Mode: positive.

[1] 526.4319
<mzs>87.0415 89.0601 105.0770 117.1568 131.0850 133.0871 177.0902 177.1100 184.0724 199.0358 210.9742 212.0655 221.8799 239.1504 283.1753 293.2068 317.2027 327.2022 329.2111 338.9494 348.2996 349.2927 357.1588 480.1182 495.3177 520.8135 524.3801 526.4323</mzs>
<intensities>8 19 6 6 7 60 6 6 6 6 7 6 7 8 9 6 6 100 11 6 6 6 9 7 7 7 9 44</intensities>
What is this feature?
Ion formula probably C27H60NO8+. This spectrum alone may not be enough to confirm it. It comes off at 547 s.
Chance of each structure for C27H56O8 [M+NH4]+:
- CCCCCCCCCCCCCOCCOCCOCCOCCOCCOCCOCCO (0.06)
- CCCCCCCCCCCC(C)OCCOCCOCCOCCOCCOCCOCCO (in silico) (0.05)
- CC(C)CCCCCCCCCCOCCOCCOCCOCCOCCOCCOCCO (0.03)
- other (0.86)

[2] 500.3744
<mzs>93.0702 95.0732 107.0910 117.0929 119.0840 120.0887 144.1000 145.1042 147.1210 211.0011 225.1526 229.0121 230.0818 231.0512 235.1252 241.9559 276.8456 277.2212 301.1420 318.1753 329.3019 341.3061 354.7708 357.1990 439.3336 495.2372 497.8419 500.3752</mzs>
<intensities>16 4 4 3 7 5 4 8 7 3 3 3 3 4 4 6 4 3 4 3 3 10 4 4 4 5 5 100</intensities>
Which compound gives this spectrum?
Fragment formulas: 341.3061 C21H41O3+, 301.1420 C18H21O4+, 230.0818 C13H12NO3+, 93.0702 C7H9+. Ion formula probably C31H50NO4+. It comes off at 492 s.

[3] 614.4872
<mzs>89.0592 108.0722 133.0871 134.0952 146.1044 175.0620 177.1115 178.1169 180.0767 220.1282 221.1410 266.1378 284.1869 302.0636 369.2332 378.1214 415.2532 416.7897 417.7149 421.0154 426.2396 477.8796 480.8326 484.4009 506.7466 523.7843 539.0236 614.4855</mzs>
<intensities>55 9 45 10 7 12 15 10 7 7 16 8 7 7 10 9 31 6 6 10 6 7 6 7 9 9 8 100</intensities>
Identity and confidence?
Unassigned. It comes off at 544 s.

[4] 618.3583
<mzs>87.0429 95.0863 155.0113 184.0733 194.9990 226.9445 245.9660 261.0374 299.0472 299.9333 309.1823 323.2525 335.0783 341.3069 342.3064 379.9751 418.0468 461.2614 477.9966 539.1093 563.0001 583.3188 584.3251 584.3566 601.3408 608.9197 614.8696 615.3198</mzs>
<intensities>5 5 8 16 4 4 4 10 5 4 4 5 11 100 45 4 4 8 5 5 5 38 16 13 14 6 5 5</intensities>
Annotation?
Neutral losses: H2O + NH3 to 583.3188. Peaks explained: 184.0733 C5H15NO4P+, 155.0113 C3H8O5P+, 95.0863 C7H11+. Ion formula probably C27H57NO12P+. It comes off at 510 s.

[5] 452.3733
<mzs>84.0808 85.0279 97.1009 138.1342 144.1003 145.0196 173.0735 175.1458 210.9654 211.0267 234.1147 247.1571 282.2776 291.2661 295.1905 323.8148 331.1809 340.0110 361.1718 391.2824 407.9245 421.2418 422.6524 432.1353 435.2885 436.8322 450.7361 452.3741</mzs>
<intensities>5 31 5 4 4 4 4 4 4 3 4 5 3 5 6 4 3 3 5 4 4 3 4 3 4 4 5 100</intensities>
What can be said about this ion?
Main product ions: 295.1905 C17H27O4+, 85.0279 C4H5O2+. Ion formula probably C27H50NO4+. It comes off at 507 s.

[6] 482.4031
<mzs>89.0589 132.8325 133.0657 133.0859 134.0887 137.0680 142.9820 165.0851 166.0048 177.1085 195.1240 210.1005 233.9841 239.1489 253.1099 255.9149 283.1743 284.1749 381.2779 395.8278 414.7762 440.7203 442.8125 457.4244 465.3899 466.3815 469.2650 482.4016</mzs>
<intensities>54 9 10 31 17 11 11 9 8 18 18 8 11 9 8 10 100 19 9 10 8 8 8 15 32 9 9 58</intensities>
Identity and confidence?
Ion formula probably C25H56NO7+. This spectrum alone may not be enough to confirm it. It comes off at 548 s.
Chance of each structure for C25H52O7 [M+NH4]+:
- CCCCCCCCCCCCCOCCOCCOCCOCCOCCOCCO (0.16)
- CCCCCCCCCCCC(C)OCCOCCOCCOCCOCCOCCO (in silico) (0.06)
- other (0.78)

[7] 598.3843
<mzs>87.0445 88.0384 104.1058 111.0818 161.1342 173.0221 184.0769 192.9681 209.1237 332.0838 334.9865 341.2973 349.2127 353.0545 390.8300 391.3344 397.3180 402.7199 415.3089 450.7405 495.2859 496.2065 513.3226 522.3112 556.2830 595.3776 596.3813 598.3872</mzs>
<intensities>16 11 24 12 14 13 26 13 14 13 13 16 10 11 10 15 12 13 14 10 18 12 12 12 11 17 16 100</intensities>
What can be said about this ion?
Fragment formulas: 495.2859 C27H44O6P+, 349.2127 C17H34O5P+, 184.0769 C12H10NO+, 104.1058 C5H14NO+, 88.0384 C3H6NO2+, 87.0445 C4H7O2+. Ion C32H57NO7P+, likely [M+H]+ of C32H56NO7P; structure open. It comes off at 499 s.

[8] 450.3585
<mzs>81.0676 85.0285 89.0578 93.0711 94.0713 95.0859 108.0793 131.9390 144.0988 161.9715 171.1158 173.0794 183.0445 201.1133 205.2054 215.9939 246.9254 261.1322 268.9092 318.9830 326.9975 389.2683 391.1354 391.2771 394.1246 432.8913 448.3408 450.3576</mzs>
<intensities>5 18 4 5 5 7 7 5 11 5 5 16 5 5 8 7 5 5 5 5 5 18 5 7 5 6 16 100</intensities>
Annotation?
Ion formula probably C27H48NO4+. This scan alone may not settle the call. It comes off at 489 s.

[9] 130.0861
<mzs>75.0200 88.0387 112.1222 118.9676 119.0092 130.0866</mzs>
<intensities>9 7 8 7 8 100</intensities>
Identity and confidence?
Neutral losses: C3H6 to 88.0387. Ion C6H12NO2+, likely [M+H]+ of C6H11NO2; structure open. It comes off at 527 s.

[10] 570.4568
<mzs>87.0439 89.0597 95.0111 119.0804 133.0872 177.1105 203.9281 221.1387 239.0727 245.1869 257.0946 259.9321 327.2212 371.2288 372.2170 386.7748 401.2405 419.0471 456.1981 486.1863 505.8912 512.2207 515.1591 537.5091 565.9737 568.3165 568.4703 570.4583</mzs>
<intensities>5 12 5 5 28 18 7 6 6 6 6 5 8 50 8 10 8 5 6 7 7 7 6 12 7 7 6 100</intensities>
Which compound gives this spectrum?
Peaks explained: 371.2288 C16H35O9+, 221.1387 C10H21O5+, 89.0597 C4H9O2+, 87.0439 C4H7O2+. Ion formula probably C29H64NO9+. It comes off at 546 s.

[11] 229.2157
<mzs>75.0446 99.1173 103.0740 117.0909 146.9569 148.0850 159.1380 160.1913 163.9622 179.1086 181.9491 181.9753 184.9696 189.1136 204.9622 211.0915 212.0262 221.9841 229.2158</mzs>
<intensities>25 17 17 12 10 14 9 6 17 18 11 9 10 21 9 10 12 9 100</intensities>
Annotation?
Peaks explained: 159.1380 C9H19O2+, 117.0909 C6H13O2+, 99.1173 C7H15+, 75.0446 C3H7O2+. Ion C14H29O2+, likely [M+H]+ of C14H28O2; structure open. It comes off at 554 s.

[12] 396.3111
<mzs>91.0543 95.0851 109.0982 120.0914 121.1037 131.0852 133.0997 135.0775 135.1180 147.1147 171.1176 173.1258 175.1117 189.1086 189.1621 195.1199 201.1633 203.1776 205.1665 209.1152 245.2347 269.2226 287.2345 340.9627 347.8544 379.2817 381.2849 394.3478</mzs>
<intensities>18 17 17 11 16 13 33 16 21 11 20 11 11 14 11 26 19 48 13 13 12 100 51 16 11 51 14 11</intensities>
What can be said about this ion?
Fragment formulas: 379.2817 C23H39O4+, 171.1176 C13H15+. Ion C23H42NO4+, likely [M+NH4]+ of C23H38O4; structure open. It comes off at 547 s.

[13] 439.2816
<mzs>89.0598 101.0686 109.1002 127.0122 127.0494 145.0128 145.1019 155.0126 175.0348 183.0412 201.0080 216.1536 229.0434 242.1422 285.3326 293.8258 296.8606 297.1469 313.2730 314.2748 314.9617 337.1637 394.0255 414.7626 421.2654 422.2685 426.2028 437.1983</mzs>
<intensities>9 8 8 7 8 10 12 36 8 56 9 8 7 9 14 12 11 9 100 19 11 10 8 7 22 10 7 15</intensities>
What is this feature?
Fragments: 313.2730 C19H37O3+, 183.0412 C5H12O5P+, 145.1019 C11H13+. Ion C21H44O7P+, likely [M+H]+ of C21H43O7P; structure open. It comes off at 544 s.
Chance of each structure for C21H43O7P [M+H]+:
- CCCCCCCCCCCCCCCC(=O)OCC(O)COP(=O)(O)OCC (0.43)
- CCCCCCCCCCCCCCCC(=O)OCC(O)COP(=O)(OC)OC (0.16)
- other (0.41)

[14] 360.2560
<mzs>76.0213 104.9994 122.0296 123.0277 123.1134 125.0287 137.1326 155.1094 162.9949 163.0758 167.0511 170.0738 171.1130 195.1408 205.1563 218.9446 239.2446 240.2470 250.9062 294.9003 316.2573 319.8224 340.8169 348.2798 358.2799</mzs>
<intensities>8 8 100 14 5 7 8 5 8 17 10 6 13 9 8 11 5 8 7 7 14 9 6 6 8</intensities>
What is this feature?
Main product ions: 163.0758 C10H11O2+, 137.1326 C10H17+, 104.9994 C3H5O2S+, 76.0213 C2H6NS+. Ion formula probably C19H38NO3S+. Some main peaks are unassigned, so the spectrum may be mixed. It comes off at 574 s.

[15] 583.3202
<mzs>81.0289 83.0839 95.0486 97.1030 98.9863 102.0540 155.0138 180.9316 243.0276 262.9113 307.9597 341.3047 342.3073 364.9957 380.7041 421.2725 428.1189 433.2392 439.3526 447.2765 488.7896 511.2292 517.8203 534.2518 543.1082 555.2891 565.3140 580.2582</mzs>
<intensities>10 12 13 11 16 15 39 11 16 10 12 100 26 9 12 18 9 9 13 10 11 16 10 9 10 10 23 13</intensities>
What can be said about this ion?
Neutral losses: C2H4 to 555.2891. Ion formula probably C27H52O11P+. Another ion of the same compound would help confirm this. It comes off at 508 s.

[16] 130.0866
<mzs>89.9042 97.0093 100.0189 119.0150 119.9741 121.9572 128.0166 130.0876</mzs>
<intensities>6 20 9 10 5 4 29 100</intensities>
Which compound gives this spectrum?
Ion formula probably C6H12NO2+. It comes off at 559 s.

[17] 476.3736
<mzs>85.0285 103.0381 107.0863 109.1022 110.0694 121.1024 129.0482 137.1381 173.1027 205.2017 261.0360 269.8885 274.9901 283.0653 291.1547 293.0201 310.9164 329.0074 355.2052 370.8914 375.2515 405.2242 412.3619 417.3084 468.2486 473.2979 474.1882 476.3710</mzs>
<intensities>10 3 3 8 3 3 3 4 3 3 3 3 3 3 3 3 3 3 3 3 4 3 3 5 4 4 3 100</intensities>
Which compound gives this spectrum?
Fragment formulas: 375.2515 C23H35O4+, 109.1022 C8H13+, 85.0285 C4H5O2+. Ion formula probably C29H50NO4+. It comes off at 498 s.

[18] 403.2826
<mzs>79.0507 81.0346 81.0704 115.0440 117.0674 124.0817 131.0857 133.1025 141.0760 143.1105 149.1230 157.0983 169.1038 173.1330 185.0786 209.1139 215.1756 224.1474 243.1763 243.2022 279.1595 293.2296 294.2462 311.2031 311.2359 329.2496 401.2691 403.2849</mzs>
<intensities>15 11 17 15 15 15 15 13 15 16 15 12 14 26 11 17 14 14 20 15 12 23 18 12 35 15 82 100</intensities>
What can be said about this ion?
Peaks explained: 329.2496 C22H33O2+, 311.2359 C22H31O+, 279.1595 C16H23O4+, 173.1330 C13H17+, 131.0857 C10H11+, 81.0704 C6H9+. Ion formula probably C25H39O4+. It comes off at 541 s.

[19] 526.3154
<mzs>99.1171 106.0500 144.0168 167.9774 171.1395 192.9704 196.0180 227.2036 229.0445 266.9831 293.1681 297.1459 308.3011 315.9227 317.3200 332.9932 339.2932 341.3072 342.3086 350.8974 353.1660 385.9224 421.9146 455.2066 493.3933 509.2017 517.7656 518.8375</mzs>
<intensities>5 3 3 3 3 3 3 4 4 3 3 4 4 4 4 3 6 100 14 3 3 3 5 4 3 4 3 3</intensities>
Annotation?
Peaks explained: 341.3072 C21H41O3+, 99.1171 C7H15+. Ion formula probably C24H49NO9P+. It comes off at 491 s.

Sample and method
Mass spectrometer: maXis
Run type: pooled QC
Dataset: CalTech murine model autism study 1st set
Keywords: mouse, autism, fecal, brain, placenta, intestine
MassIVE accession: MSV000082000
